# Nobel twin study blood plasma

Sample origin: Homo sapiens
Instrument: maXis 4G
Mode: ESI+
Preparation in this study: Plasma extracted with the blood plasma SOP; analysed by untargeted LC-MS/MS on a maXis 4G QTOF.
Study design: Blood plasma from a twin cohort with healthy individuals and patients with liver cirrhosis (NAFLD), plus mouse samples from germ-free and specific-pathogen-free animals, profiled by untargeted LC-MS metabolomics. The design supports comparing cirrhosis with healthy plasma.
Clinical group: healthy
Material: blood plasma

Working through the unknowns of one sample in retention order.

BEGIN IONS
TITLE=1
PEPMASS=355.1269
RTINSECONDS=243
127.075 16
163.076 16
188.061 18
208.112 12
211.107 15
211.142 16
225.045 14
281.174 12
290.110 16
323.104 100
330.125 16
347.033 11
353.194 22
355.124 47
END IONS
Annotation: Best ion formula, uncertain: C17H20N2NaO5+. This scan alone may not settle the call. Some main peaks are unassigned, so the spectrum may be mixed.

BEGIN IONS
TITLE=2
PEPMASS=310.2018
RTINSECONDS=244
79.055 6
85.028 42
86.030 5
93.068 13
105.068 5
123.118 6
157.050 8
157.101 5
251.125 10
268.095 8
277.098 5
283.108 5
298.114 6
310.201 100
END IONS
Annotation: Ion formula C17H28NO4+; adduct and structure open.

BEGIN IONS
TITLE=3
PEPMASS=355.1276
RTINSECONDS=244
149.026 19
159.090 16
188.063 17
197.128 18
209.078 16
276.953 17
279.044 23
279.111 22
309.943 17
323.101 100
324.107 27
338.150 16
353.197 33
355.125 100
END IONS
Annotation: Best ion formula, uncertain: C17H20N2NaO5+. This scan alone may not settle the call.

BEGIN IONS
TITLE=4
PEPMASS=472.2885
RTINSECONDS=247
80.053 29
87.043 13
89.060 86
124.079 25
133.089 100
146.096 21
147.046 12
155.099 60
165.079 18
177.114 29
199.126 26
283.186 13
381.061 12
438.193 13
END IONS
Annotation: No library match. No formula scored well. By mass alone: 146.096 C10H12N+, 89.060 C4H9O2+.

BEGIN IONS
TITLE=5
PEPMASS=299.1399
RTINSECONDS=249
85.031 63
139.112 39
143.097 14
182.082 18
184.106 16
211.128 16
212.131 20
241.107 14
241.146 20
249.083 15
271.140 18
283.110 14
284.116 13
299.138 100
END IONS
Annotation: Best ion formula, uncertain: C17H19N2O3+. This scan alone may not settle the call.

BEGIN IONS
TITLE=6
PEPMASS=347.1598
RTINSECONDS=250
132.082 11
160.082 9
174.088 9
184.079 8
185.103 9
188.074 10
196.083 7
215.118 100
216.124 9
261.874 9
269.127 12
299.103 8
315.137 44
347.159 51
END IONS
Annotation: C18H23N2O5+; most likely C18H22N2O5 as [M+H]+. No structure assigned. This scan alone may not settle the call. Estimated probability 0.75.
Peak assignments: 215.118 C13H15N2O+ (loss of C5H8O4); 269.127 C13H19NO5+•; 299.103 C16H15N2O4+ (loss of C2H8O); 347.159 C18H23N2O5+ (precursor)

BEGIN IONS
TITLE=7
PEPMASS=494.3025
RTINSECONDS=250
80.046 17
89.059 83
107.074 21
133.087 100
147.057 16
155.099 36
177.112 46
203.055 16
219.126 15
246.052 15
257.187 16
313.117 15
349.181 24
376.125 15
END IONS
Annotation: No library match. No formula scored well. By mass alone: 89.059 C4H9O2+.

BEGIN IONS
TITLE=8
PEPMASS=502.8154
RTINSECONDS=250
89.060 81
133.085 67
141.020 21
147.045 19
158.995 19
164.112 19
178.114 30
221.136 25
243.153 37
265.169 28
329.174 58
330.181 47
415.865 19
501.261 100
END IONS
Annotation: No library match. No formula scored well. By mass alone: 89.060 C4H9O2+.

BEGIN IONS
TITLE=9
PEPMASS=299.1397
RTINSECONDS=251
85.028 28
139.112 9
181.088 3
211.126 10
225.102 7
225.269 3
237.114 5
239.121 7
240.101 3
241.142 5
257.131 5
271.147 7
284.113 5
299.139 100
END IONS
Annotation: Ion formula C17H19N2O3+; adduct and structure open. This scan alone may not settle the call.

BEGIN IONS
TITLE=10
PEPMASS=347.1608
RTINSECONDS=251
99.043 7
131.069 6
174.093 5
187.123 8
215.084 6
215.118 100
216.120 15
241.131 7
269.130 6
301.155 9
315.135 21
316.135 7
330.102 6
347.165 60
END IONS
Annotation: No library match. No formula scored well. Mass differences fit CH4O to 315.135, C5H8O4 to 215.118.

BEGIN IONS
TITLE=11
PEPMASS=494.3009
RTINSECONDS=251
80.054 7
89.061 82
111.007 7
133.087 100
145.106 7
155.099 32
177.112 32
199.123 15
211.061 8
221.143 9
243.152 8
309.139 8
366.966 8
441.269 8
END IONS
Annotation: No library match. No formula scored well. By mass alone: 133.087 C6H13O3+, 111.007 C5H3O3+.

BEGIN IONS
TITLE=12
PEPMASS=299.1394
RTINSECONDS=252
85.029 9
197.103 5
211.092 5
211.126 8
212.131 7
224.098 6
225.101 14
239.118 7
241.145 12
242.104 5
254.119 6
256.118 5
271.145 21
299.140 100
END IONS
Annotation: C17H19N2O3+; most likely C17H18N2O3 as [M+H]+. No structure assigned.

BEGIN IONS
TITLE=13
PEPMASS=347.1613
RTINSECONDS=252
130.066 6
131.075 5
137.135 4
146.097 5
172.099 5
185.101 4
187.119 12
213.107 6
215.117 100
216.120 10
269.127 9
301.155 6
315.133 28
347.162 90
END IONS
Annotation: C18H23N2O5+; most likely C18H22N2O5 as [M+H]+. No structure assigned. This scan alone may not settle the call. Estimated probability 0.75.
Peak assignments: 130.066 C9H8N+; 146.097 C10H12N+; 215.117 C13H15N2O+ (loss of C5H8O4); 301.155 C17H21N2O3+ (loss of CH2O2); 347.162 C18H23N2O5+ (precursor)

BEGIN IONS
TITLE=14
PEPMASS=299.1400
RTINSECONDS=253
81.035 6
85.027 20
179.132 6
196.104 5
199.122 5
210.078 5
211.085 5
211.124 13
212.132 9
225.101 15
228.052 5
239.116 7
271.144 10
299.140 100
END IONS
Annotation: Ion formula C17H19N2O3+; adduct and structure open. This scan alone may not settle the call.

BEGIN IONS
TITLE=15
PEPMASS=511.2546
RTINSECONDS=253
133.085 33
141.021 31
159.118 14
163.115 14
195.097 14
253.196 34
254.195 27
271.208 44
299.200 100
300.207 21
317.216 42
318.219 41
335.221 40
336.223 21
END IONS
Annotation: Ion formula C26H39O10+; adduct and structure open. This scan alone may not settle the call.
